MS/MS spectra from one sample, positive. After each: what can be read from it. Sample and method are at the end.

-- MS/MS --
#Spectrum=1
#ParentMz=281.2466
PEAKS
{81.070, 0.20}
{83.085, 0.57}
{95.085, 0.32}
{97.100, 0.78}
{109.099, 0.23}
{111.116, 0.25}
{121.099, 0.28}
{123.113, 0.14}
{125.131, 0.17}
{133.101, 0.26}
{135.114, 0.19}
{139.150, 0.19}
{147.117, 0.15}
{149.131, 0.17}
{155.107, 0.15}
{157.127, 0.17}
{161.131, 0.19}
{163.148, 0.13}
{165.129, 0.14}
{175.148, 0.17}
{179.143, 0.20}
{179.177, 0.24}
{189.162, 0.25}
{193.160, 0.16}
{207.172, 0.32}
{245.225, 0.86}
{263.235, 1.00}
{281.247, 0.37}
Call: Likely formula C18H32O2 ([M+H]+, ion C18H33O2+). Class: Fatty Acyls. Retention 6.0 min.
Peak formulas, by exact mass: 81.070 = C6H9+; 83.085 = C6H11+; 95.085 = C7H11+; 97.100 = C7H13+; 109.099 = C8H13+; 111.116 = C8H15+; 121.099 = C9H13+; 125.131 = C9H17+; 133.101 = C10H13+; 149.131 = C11H17+; 179.177 = C13H23+; 207.172 = C14H23O+ (C4H10O lost); 245.225 = C18H29+ (2 H2O lost); 263.235 = C18H31O+ (H2O lost); 281.247 = C18H33O2+ precursor

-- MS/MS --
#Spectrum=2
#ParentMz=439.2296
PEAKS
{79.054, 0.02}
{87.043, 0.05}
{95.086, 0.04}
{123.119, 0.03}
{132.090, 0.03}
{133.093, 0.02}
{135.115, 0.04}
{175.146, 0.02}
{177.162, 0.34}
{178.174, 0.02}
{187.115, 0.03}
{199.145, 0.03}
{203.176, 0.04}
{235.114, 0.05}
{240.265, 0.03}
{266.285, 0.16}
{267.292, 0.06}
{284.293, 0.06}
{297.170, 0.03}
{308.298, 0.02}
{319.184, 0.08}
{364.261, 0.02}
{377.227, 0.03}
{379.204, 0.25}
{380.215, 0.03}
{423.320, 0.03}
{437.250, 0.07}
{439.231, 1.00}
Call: By mass alone: 95.086 C7H11+, 87.043 C4H7O2+, 79.054 C6H7+. Formula: undetermined. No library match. Retention 6.0 min.

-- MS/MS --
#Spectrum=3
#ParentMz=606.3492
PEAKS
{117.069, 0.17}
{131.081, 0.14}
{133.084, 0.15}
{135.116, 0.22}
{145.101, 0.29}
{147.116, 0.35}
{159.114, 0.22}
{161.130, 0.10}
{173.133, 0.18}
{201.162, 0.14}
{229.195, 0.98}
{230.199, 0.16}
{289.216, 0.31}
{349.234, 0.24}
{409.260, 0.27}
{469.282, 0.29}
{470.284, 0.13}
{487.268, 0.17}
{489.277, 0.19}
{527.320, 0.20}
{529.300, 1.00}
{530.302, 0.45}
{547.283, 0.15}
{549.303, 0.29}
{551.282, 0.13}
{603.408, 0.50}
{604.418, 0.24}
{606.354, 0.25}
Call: Tentative composition C29H52NO12+. A better scan would help confirm this. Retention 6.0 min.
Peak formulas, by exact mass: 117.069 = C9H9+; 133.084 = C6H13O3+; 135.116 = C10H15+; 145.101 = C11H13+; 147.116 = C11H15+; 161.130 = C12H17+; 201.162 = C15H21+; 229.195 = C17H25+; 289.216 = C19H29O2+; 349.234 = C21H33O4+; 489.277 = C28H41O7+; 527.320 = C28H47O9+ (CH5NO3 lost); 529.300 = C27H45O10+ (C2H7NO2 lost)

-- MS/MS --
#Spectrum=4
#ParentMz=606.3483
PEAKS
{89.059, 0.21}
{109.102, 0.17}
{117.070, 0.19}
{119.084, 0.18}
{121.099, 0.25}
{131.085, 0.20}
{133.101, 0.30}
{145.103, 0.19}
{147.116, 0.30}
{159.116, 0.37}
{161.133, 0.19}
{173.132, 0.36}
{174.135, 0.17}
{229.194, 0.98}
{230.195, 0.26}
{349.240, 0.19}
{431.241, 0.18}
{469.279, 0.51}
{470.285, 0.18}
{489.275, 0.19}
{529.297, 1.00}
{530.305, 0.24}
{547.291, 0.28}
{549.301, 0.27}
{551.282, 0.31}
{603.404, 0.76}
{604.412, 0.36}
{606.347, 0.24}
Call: Tentative composition C29H52NO12+. A better scan would help confirm this. Retention 6.0 min.
Peak formulas, by exact mass: 89.059 = C4H9O2+; 117.070 = C9H9+; 119.084 = C9H11+; 131.085 = C10H11+; 133.101 = C10H13+; 147.116 = C11H15+; 159.116 = C12H15+; 173.132 = C13H17+; 229.194 = C17H25+; 529.297 = C27H45O10+ (C2H7NO2 lost); 606.347 = C29H52NO12+ precursor

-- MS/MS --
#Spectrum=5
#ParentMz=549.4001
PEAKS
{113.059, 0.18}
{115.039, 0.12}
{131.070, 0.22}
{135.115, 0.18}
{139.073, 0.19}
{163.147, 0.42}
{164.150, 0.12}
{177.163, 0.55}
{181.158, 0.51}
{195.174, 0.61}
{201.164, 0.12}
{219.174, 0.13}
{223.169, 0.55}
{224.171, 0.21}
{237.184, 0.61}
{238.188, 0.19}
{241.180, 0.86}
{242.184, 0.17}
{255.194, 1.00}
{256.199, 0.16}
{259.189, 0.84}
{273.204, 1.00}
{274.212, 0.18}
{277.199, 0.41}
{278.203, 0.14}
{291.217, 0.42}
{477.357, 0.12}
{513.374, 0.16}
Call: Tentative composition C30H53N4O5+. Another ion of the same compound would help confirm this. Retention 6.0 min.
Peak formulas, by exact mass: 113.059 = C6H9O2+; 115.039 = C5H7O3+; 131.070 = C6H11O3+; 135.115 = C10H15+; 163.147 = C12H19+; 177.163 = C13H21+; 181.158 = C12H21O+; 195.174 = C13H23O+; 201.164 = C15H21+; 219.174 = C15H23O+; 223.169 = C14H23O2+; 237.184 = C15H25O2+; 255.194 = C15H27O3+; 513.374 = C30H49N4O3+ (2 H2O lost)

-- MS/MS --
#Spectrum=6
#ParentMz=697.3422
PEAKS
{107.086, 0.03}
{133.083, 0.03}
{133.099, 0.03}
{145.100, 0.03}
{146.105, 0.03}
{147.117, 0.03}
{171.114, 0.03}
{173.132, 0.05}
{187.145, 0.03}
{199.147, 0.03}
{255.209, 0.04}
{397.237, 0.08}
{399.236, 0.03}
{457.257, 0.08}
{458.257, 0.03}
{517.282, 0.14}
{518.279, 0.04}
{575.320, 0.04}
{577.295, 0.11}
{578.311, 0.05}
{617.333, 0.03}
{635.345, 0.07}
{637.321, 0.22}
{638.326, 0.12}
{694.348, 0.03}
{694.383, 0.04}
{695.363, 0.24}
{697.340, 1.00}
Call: Tentative composition C33H54NaO14+. A better scan would help confirm this. Retention 6.1 min.
Peak formulas, by exact mass: 107.086 = C8H11+; 133.099 = C10H13+; 145.100 = C11H13+; 173.132 = C13H17+; 199.147 = C15H19+; 255.209 = C19H27+; 397.237 = C18H37O9+; 399.236 = C21H35O7+; 457.257 = C20H41O11+; 517.282 = C22H45O13+; 637.321 = C33H49O12+ (H5NaO2 lost); 697.340 = C33H54NaO14+ precursor

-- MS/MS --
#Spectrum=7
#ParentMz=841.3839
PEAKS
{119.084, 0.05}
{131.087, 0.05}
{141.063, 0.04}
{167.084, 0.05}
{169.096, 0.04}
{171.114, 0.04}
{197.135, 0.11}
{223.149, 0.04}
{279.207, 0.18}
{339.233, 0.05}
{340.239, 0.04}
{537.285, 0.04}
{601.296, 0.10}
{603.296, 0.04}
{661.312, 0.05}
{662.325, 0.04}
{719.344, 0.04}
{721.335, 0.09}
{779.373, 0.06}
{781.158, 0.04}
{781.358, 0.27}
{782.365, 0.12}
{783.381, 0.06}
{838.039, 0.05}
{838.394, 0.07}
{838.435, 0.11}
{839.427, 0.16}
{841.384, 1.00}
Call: Mass differences fit C2H4O2 to 781.358. Formula: undetermined. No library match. Retention 6.0 min.

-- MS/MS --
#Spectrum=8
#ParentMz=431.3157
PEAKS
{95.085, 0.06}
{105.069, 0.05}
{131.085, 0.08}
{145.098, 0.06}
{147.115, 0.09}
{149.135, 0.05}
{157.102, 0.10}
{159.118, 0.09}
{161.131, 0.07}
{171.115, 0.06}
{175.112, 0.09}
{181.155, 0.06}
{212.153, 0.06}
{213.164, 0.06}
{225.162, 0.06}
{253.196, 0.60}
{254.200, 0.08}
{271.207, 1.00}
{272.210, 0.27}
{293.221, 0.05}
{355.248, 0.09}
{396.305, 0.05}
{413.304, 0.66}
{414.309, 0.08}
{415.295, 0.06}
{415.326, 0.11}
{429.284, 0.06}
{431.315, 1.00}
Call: Likely formula C27H42O4 ([M+H]+, ion C27H43O4+). Retention 6.0 min.

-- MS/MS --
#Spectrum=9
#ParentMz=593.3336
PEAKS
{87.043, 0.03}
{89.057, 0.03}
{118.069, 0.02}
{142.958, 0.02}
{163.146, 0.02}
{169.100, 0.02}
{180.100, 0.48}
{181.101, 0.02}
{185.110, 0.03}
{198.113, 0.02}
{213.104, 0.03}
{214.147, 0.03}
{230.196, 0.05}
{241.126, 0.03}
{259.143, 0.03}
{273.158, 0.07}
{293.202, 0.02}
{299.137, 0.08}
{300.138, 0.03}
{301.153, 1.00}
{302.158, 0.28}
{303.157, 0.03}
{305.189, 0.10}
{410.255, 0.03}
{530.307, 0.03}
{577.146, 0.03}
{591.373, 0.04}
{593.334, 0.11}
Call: Likely formula C33H44N4O6 ([M+H]+, ion C33H45N4O6+). Class: Tetrapyrroles and derivatives. A better scan would help confirm this. Retention 6.0 min.
Peak formulas, by exact mass: 180.100 = C10H14NO2+; 273.158 = C16H21N2O2+; 299.137 = C17H19N2O3+; 301.153 = C17H21N2O3+; 305.189 = C22H25O+; 593.334 = C33H45N4O6+ precursor
Possible structures for C33H44N4O6 [M+H]+ (probability): CCC1=C(C)C(Cc2[nH]c(Cc3[nH]c(CC4NC(=O)C(C)C4CC)c(C)c3CCC(=O)O)c(CCC(=O)O)c2C)=NC1=O: 0.30; CCC1=C(C)C(Cc2[nH]c(Cc3[nH]c(CC4NC(=O)C(CC)=C4C)c(C)c3CCC(=O)O)c(CCC(=O)O)c2C)NC1=O: 0.05; not listed: 0.65

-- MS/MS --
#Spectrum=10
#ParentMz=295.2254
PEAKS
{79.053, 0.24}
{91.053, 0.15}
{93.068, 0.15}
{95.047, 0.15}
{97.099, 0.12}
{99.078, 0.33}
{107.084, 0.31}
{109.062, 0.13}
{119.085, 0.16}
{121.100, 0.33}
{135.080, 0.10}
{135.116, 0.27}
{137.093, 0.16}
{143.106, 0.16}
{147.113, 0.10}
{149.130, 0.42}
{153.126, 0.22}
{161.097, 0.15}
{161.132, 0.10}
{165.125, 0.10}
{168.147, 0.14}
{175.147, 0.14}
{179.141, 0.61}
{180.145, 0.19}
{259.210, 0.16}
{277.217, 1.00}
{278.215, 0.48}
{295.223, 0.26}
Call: Likely formula C18H30O3 ([M+H]+, ion C18H31O3+). Retention 6.0 min.
Peak formulas, by exact mass: 79.053 = C6H7+; 91.053 = C7H7+; 93.068 = C7H9+; 107.084 = C8H11+; 119.085 = C9H11+; 121.100 = C9H13+; 135.080 = C9H11O+; 135.116 = C10H15+; 143.106 = C8H15O2+; 149.130 = C11H17+; 153.126 = C10H17O+; 161.132 = C12H17+; 165.125 = C11H17O+; 175.147 = C13H19+; 179.141 = C12H19O+; 295.223 = C18H31O3+ precursor

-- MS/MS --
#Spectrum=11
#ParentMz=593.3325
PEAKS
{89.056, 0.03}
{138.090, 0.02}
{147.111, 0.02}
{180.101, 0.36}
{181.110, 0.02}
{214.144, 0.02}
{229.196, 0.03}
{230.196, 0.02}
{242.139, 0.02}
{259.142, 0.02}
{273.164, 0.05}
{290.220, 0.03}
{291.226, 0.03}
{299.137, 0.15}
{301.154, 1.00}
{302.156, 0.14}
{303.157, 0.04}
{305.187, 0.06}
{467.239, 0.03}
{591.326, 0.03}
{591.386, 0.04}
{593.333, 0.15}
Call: Likely formula C33H44N4O6 ([M+H]+, ion C33H45N4O6+). Class: Tetrapyrroles and derivatives. A better scan would help confirm this. Retention 6.0 min.
Peak formulas, by exact mass: 180.101 = C10H14NO2+; 299.137 = C17H19N2O3+; 301.154 = C17H21N2O3+; 305.187 = C22H25O+; 593.333 = C33H45N4O6+ precursor
Possible structures for C33H44N4O6 [M+H]+ (probability): CCC1=C(C)C(Cc2[nH]c(Cc3[nH]c(CC4NC(=O)C(C)C4CC)c(C)c3CCC(=O)O)c(CCC(=O)O)c2C)=NC1=O: 0.30; CCC1=C(C)C(Cc2[nH]c(Cc3[nH]c(CC4NC(=O)C(CC)=C4C)c(C)c3CCC(=O)O)c(CCC(=O)O)c2C)NC1=O: 0.05; not listed: 0.65

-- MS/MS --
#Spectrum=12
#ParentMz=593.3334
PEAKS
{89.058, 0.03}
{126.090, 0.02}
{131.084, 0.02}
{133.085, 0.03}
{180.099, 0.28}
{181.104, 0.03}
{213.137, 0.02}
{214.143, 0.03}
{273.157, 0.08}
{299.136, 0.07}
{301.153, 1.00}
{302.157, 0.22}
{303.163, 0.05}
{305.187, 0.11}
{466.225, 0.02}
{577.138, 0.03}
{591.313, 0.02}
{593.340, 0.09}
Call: Composition C33H45N4O6+; not identified further. A better scan would help confirm this. Retention 6.0 min.
Peak formulas, by exact mass: 273.157 = C16H21N2O2+; 299.136 = C17H19N2O3+; 301.153 = C17H21N2O3+; 305.187 = C22H25O+

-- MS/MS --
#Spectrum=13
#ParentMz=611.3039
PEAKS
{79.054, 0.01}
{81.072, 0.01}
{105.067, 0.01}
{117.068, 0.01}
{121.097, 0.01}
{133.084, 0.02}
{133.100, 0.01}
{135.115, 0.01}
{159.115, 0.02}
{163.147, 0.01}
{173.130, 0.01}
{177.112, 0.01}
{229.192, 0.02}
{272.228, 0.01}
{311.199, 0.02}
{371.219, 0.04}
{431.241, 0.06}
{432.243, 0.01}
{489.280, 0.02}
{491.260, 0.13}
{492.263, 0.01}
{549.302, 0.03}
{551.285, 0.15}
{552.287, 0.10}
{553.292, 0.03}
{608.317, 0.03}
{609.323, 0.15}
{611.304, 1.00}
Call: Tentative composition C29H48NaO12+. A better scan would help confirm this. Retention 6.0 min.
Peak formulas, by exact mass: 79.054 = C6H7+; 117.068 = C9H9+; 133.084 = C6H13O3+; 133.100 = C10H13+; 135.115 = C10H15+; 159.115 = C12H15+; 163.147 = C12H19+; 177.112 = C8H17O4+; 311.199 = C21H27O2+; 371.219 = C21H32NaO4+; 549.302 = C28H46NaO9+ (CH2O3 lost); 551.285 = C29H43O10+ (H5NaO2 lost); 611.304 = C29H48NaO12+ precursor

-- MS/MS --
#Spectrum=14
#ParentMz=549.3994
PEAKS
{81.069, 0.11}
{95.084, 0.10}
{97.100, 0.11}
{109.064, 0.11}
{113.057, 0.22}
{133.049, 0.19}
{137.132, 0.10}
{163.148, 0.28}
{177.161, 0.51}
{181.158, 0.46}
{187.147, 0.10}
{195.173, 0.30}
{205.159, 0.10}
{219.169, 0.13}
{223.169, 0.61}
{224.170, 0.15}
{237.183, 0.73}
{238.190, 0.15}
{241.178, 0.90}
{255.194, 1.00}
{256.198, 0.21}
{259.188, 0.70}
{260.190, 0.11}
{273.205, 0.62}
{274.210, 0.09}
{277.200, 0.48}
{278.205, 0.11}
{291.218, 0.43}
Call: By mass alone: 163.148 C12H19+, 137.132 C10H17+, 97.100 C7H13+, 81.069 C6H9+. Formula: undetermined. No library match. Retention 6.0 min.

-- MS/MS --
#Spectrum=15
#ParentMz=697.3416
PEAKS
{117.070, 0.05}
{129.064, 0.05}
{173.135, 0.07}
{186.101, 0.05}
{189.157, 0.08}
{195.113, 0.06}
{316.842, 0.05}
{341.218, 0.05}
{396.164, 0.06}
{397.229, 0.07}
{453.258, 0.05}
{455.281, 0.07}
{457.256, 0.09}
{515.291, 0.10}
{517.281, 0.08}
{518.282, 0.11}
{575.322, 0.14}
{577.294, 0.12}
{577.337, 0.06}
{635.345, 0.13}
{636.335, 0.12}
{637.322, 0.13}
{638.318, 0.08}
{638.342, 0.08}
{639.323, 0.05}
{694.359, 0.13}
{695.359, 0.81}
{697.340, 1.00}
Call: Tentative composition C33H54NaO14+. A better scan would help confirm this. Retention 6.0 min.

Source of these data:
Source: Homo sapiens
MS platform: maXis impact HD
Method: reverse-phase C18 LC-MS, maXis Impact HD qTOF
Material: stool (fecal swab)
Extract: 90% ethanol-water
Data set: American Gut Phase 1 - Metabolomics
Keywords: human, stool, fecal, metabolome
